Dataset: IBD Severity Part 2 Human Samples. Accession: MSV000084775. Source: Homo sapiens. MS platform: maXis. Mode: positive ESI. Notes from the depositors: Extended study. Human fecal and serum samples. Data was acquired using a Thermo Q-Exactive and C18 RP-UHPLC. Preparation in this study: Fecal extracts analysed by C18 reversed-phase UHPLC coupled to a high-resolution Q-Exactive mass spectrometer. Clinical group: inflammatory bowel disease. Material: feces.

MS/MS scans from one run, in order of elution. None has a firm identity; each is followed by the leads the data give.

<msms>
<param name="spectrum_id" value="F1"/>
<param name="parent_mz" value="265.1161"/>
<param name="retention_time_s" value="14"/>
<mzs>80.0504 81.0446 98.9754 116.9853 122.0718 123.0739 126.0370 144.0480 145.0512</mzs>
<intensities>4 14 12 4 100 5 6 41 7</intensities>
<annotation>"C5H6N+" "C4H5N2+" "" "" "C6H8N3+" "" "C6H8NS+" "C6H10NOS+" ""</annotation>
</msms>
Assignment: Tentative composition C12H17N4OS+. This scan alone may not settle the call. (p = 0.64)

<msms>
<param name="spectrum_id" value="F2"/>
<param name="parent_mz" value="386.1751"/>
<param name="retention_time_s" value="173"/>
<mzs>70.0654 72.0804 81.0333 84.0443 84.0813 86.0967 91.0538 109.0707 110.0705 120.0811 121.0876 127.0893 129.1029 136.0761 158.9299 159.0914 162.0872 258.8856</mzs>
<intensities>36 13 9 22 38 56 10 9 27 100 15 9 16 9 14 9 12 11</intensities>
<annotation>"C4H8N+" "C4H10N+" "C5H5O+" "C4H6NO+" "C5H10N+" "C5H12N+" "C7H7+" "" "C5H8N3+" "C8H10N+" "" "" "C6H13N2O+" "C8H10NO+" "" "C10H11N2+" "C5H12N3O3+" ""</annotation>
</msms>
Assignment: Ion C17H28N3O5S+, likely [M+H]+ of C17H27N3O5S; structure open. Likely class: Carboxylic acids and derivatives. (p = 0.76).
Structure candidates for C17H27N3O5S [M+H]+, most likely first: CC(C)CC(N)C(=O)NC(Cc1ccccc1)C(=O)NCCS(=O)(=O)O (in silico), p=0.06; CC(C)CC(NC(=O)C(N)Cc1ccccc1)C(=O)NCCS(=O)(=O)O (in silico), p=0.04; not listed, p=0.90

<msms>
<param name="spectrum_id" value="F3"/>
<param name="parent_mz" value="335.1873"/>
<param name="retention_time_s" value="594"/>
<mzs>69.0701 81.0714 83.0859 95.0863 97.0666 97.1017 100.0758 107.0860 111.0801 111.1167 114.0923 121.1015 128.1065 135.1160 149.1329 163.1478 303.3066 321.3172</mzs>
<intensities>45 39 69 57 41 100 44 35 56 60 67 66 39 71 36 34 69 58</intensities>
<annotation>"C5H9+" "" "C6H11+" "C7H11+" "" "C7H13+" "" "C8H11+" "C7H11O+" "C8H15+" "" "C9H13+" "" "C10H15+" "C11H17+" "C12H19+" "" ""</annotation>
</msms>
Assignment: Tentative composition C17H28NaO5+. This spectrum alone may not be enough to confirm it. (p = 0.51)

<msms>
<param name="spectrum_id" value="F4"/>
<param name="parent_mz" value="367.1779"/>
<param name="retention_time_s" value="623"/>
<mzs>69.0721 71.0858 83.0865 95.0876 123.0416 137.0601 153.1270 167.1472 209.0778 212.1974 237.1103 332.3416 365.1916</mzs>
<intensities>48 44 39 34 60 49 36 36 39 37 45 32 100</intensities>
<annotation>"" "C5H11+" "C6H11+" "" "C7H7O2+" "C8H9O2+" "C10H17O+" "" "C11H13O4+" "" "C13H17O4+" "" ""</annotation>
</msms>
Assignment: Tentative composition C19H27O7+. This scan alone may not settle the call. (p = 0.67).
Structure candidates for C19H28O8 [M+H-H2O]+, most likely first: Artesunate, CC1CCC2C(C)C(OC(=O)CCC(=O)O)OC3OC4(C)CCC1C32OO4, p=0.21; not listed, p=0.79
